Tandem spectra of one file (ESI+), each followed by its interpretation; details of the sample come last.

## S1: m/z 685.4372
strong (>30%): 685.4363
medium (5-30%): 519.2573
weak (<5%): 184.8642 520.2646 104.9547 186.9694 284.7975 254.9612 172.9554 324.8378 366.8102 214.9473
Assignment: Ion formula probably C42H63NaO4P+. Another ion of the same compound would help confirm this. Elutes at 7.2 min.

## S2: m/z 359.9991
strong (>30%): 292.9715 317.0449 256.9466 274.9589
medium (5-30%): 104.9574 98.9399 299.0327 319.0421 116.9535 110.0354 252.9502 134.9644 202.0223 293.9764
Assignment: Reads as inorganic or metal-containing ion. (p = 0.80). Elutes at 9.8 min.

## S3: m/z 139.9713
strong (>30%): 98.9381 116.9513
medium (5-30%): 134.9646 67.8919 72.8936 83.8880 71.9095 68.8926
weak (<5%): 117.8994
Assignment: Reads as inorganic or metal-containing ion. (p = 0.80). Elutes at 9.6 min.

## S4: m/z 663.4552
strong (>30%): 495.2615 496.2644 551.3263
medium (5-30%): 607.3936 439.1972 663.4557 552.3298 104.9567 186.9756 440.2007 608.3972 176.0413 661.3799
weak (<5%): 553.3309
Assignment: Ion formula probably C42H64O4P+. This spectrum alone may not be enough to confirm it. Elutes at 8.5 min.

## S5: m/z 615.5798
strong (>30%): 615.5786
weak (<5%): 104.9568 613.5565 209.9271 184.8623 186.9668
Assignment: Reads as inorganic or metal-containing ion. (p = 0.65). Elutes at 8.9 min.

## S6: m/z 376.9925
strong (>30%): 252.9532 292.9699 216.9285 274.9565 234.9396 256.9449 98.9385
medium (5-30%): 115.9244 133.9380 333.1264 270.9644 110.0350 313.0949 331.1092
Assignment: Reads as inorganic or metal-containing ion. (p = 0.80). Elutes at 9.8 min.

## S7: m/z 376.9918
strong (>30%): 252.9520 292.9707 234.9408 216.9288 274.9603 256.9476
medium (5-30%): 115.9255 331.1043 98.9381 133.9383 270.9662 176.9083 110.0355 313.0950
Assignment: Reads as inorganic or metal-containing ion. (p = 0.80). Elutes at 9.8 min.

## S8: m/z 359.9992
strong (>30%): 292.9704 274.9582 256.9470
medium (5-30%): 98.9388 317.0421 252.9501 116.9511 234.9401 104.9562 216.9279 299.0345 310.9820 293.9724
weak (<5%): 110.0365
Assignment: Reads as inorganic or metal-containing ion. (p = 0.80). Elutes at 9.7 min.

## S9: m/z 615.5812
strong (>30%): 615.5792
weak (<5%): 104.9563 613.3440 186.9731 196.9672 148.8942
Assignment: Reads as inorganic or metal-containing ion. (p = 0.65). Elutes at 8.8 min.

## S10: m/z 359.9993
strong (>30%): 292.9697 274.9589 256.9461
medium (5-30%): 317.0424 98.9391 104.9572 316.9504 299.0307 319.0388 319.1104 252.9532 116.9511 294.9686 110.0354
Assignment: Reads as inorganic or metal-containing ion. (p = 0.80). Elutes at 9.8 min.

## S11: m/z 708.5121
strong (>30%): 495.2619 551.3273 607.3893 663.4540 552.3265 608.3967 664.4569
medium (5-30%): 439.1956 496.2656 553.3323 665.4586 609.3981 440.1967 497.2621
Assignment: Mass differences fit C2H7N to 663.4540. Ranked ion formulas (unconfirmed): C46H66N3O3+ (69% of fragment height). Elutes at 8.4 min.

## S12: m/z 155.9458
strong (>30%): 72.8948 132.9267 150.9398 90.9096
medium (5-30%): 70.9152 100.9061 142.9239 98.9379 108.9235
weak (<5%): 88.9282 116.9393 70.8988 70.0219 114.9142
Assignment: Reads as inorganic or metal-containing ion. (p = 0.80). Elutes at 9.5 min.

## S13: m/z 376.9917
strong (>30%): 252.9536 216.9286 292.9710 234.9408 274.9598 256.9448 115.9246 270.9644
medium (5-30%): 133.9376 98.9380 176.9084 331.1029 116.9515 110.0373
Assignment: Reads as inorganic or metal-containing ion. (p = 0.80). Elutes at 9.7 min.

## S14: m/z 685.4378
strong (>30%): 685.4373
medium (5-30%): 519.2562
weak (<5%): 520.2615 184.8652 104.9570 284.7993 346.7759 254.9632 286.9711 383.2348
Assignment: Ion formula probably C42H63NaO4P+. Another ion of the same compound would help confirm this. Elutes at 7.2 min.

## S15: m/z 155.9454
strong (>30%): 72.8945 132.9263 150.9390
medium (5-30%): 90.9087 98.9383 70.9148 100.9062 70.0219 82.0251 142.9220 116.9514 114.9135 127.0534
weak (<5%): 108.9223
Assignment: Reads as inorganic or metal-containing ion. (p = 0.80). Elutes at 10.0 min.

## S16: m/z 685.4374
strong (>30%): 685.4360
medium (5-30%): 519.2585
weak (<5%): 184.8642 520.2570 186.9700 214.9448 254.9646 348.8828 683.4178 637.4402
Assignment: Ion formula probably C42H63NaO4P+. Another ion of the same compound would help confirm this. Elutes at 7.2 min.

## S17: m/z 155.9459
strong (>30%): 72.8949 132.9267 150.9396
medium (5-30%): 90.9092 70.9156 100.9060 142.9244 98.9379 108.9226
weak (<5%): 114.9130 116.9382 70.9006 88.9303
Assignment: Reads as inorganic or metal-containing ion. (p = 0.80). Elutes at 9.5 min.

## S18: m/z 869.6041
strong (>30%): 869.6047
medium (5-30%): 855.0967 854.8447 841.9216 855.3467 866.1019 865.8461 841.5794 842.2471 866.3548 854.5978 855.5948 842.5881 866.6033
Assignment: Mass differences fit HCN to 842.5881. Elutes at 8.0 min.

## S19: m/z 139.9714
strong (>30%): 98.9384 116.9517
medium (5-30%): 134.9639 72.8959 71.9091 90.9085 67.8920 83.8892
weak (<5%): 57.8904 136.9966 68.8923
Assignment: Reads as inorganic or metal-containing ion. (p = 0.80). Elutes at 9.6 min.

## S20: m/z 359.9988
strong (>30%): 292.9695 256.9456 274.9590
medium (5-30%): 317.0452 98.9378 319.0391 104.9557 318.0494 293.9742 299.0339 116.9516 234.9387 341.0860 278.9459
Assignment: Reads as inorganic or metal-containing ion. (p = 0.80). Elutes at 9.8 min.

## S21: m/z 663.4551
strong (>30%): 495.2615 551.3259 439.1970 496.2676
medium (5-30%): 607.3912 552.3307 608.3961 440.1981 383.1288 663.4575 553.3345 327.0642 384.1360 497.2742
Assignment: Ion formula probably C42H64O4P+. This spectrum alone may not be enough to confirm it. Elutes at 8.4 min.

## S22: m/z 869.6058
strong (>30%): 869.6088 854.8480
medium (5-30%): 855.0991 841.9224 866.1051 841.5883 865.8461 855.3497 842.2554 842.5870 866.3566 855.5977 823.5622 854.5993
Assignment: Mass differences fit C2H6O to 823.5622. Elutes at 8.0 min.

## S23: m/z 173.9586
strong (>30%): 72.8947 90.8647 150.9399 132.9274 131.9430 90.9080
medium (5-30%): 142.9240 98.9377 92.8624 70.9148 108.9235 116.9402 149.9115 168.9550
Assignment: Reads as inorganic or metal-containing ion. (p = 0.80). Elutes at 9.6 min.

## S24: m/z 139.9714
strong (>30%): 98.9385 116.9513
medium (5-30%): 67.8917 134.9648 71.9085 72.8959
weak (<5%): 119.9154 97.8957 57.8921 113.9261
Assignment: Reads as inorganic or metal-containing ion. (p = 0.80). Elutes at 9.7 min.

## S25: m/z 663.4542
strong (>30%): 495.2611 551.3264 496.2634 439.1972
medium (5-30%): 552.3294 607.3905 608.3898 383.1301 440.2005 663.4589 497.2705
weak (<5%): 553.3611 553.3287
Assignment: Ion formula probably C42H64O4P+. This spectrum alone may not be enough to confirm it. Elutes at 8.4 min.

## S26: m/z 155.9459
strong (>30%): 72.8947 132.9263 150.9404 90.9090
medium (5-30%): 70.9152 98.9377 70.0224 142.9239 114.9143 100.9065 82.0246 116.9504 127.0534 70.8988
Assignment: Reads as inorganic or metal-containing ion. (p = 0.80). Elutes at 10.0 min.

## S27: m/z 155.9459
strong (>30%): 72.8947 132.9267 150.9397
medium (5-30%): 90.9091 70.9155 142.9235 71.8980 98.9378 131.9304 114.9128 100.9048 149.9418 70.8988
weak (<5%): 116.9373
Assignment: Reads as inorganic or metal-containing ion. (p = 0.80). Elutes at 9.5 min.

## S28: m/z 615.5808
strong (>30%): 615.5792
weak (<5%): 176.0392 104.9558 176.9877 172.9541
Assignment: Reads as inorganic or metal-containing ion. (p = 0.65). Elutes at 8.9 min.

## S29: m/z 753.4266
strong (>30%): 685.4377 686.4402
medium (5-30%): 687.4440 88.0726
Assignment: Ranked ion formulas (unconfirmed): C40H67O9P2+ (86% of fragment height). Elutes at 8.3 min.

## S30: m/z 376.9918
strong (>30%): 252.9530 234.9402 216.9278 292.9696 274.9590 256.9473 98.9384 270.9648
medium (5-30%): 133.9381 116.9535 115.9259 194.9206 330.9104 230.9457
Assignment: Reads as inorganic or metal-containing ion. (p = 0.80). Elutes at 9.7 min.

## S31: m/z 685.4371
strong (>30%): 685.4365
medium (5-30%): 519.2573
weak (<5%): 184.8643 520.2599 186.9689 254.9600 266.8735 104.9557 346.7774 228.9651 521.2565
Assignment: Ion formula probably C42H63NaO4P+. Another ion of the same compound would help confirm this. Elutes at 7.3 min.

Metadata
Mass spectrometer: impact HD
Run type: pooled QC
Study: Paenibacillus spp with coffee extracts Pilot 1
Tags: Paenibacillus, Coffee
MassIVE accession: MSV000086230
